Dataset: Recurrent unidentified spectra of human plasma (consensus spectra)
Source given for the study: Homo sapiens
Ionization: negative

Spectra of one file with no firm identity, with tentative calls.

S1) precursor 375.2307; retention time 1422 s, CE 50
- large, > 50 %: 78.959 [CClO2-], 239.238 [C16H31O-]
- medium, 15–50 %: 79.957, 80.965, 237.222 [C16H29O-]
- small, ≤ 15 %: 113.006, 134.985 [C4H4ClO3-], 211.206 [C14H27O-], 235.206 [C16H27O-], 240.241
What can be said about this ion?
Tentative composition C20H36ClO4-. This scan alone may not settle the call. Estimated probability 0.70.

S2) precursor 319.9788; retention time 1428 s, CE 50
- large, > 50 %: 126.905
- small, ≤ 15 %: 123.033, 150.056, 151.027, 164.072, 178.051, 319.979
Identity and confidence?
Likely inorganic or metal-containing ion. Estimated probability 0.80.

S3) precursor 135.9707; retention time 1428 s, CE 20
- large, > 50 %: 135.971 [C2H2NO4S- (precursor)]
- small, ≤ 15 %: 79.957, 80.965 [HO3S- (C2HNO lost)], 89.024, 91.912, 92.920, 93.034, 105.960 [CNO3S- (CH2O lost)], 115.021
Best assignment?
Tentative composition C2H2NO4S-. The call may need more than this one scan. Estimated probability 0.57.

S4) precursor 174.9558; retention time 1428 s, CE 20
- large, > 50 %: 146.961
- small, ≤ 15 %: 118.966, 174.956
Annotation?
Likely calcium adduct ion: CaC3H3O6-. Estimated probability 0.89.

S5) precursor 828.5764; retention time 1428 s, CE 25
- large, > 50 %: 319.228 [C20H31O3-]
- medium, 15–50 %: 301.217 [C20H29O2-]
- small, ≤ 15 %: 155.071 [C8H11O3-], 179.107 [C11H15O2-], 257.227 [C19H29-], 269.248 [C17H33O2-], 279.233 [C18H31O2-], 281.248 [C18H33O2-], 320.231, 494.325 [C24H49NO7P-]
Which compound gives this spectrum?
Probably PC O-36:4;O, C44H82NO8P, as [M+HCOO]-. Estimated probability 0.79.

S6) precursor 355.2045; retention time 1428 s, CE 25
- large, > 50 %: 319.228 [C20H31O3- (HCl lost)]
- medium, 15–50 %: 115.040 [C5H7O3-], 247.020, 257.227 [C19H29- (CH3ClO3 lost)], 282.996, 295.227 [C18H31O3- (C2HCl lost)], 301.217 [C20H29O2- (H3ClO lost)], 318.973, 320.231
- small, ≤ 15 %: 59.014 [C2H3O2-]
Best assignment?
Probably FA 20:4;O, C20H32O3, as [M+Cl]-. Estimated probability 0.76.

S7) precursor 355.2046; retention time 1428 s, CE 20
- large, > 50 %: 319.228 [C20H31O3- (HCl lost)]
- medium, 15–50 %: 115.040 [C5H7O3-], 301.217 [C20H29O2- (H3ClO lost)], 318.973, 320.231
- small, ≤ 15 %: 112.985, 257.227 [C19H29- (CH3ClO3 lost)], 282.996, 295.228 [C18H31O3- (C2HCl lost)], 302.220
What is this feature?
Probably FA 20:4;O, C20H32O3, as [M+Cl]-. Estimated probability 0.76.

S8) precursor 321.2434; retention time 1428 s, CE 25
- large, > 50 %: 167.108 [C10H15O2-], 168.111
- medium, 15–50 %: 169.113, 321.245 [C20H33O3- (precursor)]
- small, ≤ 15 %: 59.014 [C2H3O2-], 149.097 [C10H13O-], 150.100, 183.103 [C10H15O3-], 302.220, 303.233 [C20H31O2- (H2O lost)]
Identity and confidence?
Composition C20H33O3-; not identified further. Estimated probability 0.92.

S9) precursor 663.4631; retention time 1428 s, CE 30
- large, > 50 %: 319.228 [C20H31O3-]
- medium, 15–50 %: 109.066 [C7H9O-], 167.071 [C9H11O3-], 190.061, 320.231
- small, ≤ 15 %: 69.034 [C4H5O-], 123.081 [C8H11O-], 189.165 [C14H21-], 191.064, 277.145 [C16H21O4-]
Annotation?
Tentative composition C42H63O6-. Estimated probability 0.57.

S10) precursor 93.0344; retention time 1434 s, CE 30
- large, > 50 %: 93.034 [C6H5O- (precursor)]
- small, ≤ 15 %: 65.014, 65.039 [C5H5- (CO lost)]
Best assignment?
[M-H]- of C6H6O, probably Phenol, Oc1ccccc1. Estimated probability 0.76.
Candidates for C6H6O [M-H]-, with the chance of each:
  Phenol, Oc1ccccc1: 76%
  3-methylidenecyclopenta-1,4-dien-1-ol, C=C1C=CC(O)=C1: 3%
  none of these: 21%

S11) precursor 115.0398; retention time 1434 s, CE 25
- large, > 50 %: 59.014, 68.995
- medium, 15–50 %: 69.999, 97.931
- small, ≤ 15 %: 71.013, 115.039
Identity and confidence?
Ion C5H7O3-, likely [M-H]- of C5H8O3; structure open.

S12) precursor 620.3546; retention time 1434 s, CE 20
- large, > 50 %: 112.986 [C2H2NaO4-]
What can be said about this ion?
Tentative composition C28H56NNaO10P-. This ion alone may not settle the call. Estimated probability 0.85.

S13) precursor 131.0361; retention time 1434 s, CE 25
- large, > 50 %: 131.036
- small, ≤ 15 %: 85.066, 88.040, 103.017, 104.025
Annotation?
Composition C6H3N4-; not identified further.

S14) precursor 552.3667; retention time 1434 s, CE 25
- large, > 50 %: 492.345 [C25H51NO6P- (C2H4O2 lost)]
- medium, 15–50 %: 493.349
Annotation?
Tentative composition C27H55NO8P-. Estimated probability 0.90.

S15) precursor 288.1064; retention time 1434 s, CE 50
- large, > 50 %: 258.059 [C14H12NO2S- (C2H6 lost)], 288.106 [C16H18NO2S- (precursor)]
- medium, 15–50 %: 272.075 [C15H14NO2S- (CH4 lost)]
- small, ≤ 15 %: 79.957, 96.960, 231.036, 247.067, 259.063, 260.111 [C15H18NOS- (CO lost)], 273.082
Identity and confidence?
Tentative composition C16H18NO2S-. Estimated probability 0.74.

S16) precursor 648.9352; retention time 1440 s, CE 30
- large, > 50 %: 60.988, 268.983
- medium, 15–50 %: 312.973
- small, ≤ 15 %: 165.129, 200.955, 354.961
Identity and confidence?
Likely inorganic or metal-containing ion. Estimated probability 0.80.

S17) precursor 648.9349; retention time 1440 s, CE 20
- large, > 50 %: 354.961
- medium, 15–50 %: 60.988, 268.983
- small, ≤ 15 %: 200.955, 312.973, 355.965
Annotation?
Likely inorganic or metal-containing ion. Estimated probability 0.80.

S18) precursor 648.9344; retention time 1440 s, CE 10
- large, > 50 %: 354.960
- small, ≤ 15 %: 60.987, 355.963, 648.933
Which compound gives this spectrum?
Likely inorganic or metal-containing ion. Estimated probability 0.80.

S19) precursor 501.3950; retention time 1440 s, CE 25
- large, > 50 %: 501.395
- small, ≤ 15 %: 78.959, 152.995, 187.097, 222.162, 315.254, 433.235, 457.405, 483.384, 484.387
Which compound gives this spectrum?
Tentative composition C32H53O4-. This scan alone may not settle the call.

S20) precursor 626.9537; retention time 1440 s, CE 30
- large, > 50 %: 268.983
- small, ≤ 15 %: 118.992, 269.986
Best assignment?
Likely inorganic or metal-containing ion. Estimated probability 0.80.

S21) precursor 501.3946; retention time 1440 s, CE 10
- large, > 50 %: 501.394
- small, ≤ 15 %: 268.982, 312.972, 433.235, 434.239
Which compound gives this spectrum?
Tentative composition C32H53O4-.

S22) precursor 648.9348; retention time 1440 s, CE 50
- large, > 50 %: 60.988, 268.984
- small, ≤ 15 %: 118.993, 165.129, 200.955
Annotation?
Likely inorganic or metal-containing ion. Estimated probability 0.80.

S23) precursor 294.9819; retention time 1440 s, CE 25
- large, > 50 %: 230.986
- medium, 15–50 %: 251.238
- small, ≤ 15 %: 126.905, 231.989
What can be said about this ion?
Likely inorganic or metal-containing ion. Estimated probability 0.80.

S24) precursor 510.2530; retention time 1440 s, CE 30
- large, > 50 %: 510.253 [C26H40NO7S- (precursor)]
- medium, 15–50 %: 96.961 [HO4S-]
- small, ≤ 15 %: 281.249 [C18H33O2-], 283.265 [C18H35O2-], 284.268, 430.296 [C26H40NO4- (SO3 lost)], 431.299
What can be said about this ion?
[M-H]- of C26H41NO7S; best candidate, uncertain: CC(CCC(=O)NCC(=O)O)C1CCC2C3CC=C4CC(OS(=O)(=O)O)CCC4(C)C3CCC12C. Estimated probability 0.55.
Candidates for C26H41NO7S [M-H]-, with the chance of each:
  CC(CCC(=O)NCC(=O)O)C1CCC2C3CC=C4CC(OS(=O)(=O)O)CCC4(C)C3CCC12C: 55%
  none of these: 45%

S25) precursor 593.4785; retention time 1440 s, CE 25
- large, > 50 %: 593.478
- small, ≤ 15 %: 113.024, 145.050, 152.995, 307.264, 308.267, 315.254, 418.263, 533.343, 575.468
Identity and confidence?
Mass differences fit H2O to 575.468. By mass alone: 113.024 C5H5O3-. Possible markers: 113.024 (hexuronic acid or hexose fragment).

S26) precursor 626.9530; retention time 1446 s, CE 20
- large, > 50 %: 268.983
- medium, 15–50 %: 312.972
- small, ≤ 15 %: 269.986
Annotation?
Likely inorganic or metal-containing ion. Estimated probability 0.80.

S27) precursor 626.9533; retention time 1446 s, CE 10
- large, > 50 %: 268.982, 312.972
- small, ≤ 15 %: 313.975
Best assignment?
Likely inorganic or metal-containing ion. Estimated probability 0.80.

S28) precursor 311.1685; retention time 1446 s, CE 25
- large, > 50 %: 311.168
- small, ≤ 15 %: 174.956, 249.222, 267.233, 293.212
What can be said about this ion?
Composition C17H27O3S-; not identified further. This scan alone may not settle the call.

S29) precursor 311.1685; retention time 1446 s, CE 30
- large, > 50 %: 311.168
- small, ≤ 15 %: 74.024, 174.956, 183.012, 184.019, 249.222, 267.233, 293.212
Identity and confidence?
Ion C17H27O3S-, likely [M-H]- of C17H28O3S; structure open.

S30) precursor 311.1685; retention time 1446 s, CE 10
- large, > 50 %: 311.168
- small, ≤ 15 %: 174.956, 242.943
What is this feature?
Composition C17H27O3S-; not identified further. This scan alone may not settle the call.

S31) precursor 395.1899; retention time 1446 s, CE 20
- large, > 50 %: 395.190 [C21H31O5S- (precursor)]
- small, ≤ 15 %: 96.960 [HO4S-], 249.150 [C15H21O3-], 267.160 [C15H23O4-], 330.980, 377.197
What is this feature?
Composition C21H31O5S-; not identified further. This scan alone may not settle the call. Estimated probability 0.98.

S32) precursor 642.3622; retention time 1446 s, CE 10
- large, > 50 %: 642.361 [C29H57NO12P- (precursor)]
- small, ≤ 15 %: 112.985, 480.308 [C23H47NO7P-]
What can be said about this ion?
Ion C29H57NO12P-, likely [M-H]- of C29H58NO12P; structure open. Likely class: Glycerophospholipids. This scan alone may not settle the call. Estimated probability 0.77.
Candidates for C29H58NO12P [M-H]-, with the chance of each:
  CCCCCCCCCCCCCCCCCC(=O)OCC(O)COP(=O)(O)OCCNCC1(O)OCC(O)C(O)C1O: 23%
  CCCCCCCCCCCCCCCCCC(=O)OC(CO)COP(=O)(O)OCCNCC1(O)OCC(O)C(O)C1O: 14%
  none of these: 63%

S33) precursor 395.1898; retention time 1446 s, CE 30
- large, > 50 %: 395.190 [C21H31O5S- (precursor)]
- medium, 15–50 %: 96.961 [HO4S-]
- small, ≤ 15 %: 249.150 [C15H21O3-], 267.160 [C15H23O4-]
What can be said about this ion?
[M-H]- of C21H32O5S; a weak lead is pregnenolone sulfate, CC(=O)C1CCC2C3CC=C4CC(OS(=O)(=O)O)CCC4(C)C3CCC12C or something close to it. Estimated probability 0.64.
Candidates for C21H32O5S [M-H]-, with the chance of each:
  pregnenolone sulfate, CC(=O)C1CCC2C3CC=C4CC(OS(=O)(=O)O)CCC4(C)C3CCC12C: 32%
  none of these: 68%

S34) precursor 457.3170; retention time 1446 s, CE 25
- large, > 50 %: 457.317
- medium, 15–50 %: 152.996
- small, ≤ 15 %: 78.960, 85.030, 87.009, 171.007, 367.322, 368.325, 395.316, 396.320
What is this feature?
Ion C25H45O7-, likely [M-H]- of C25H46O7; structure open.
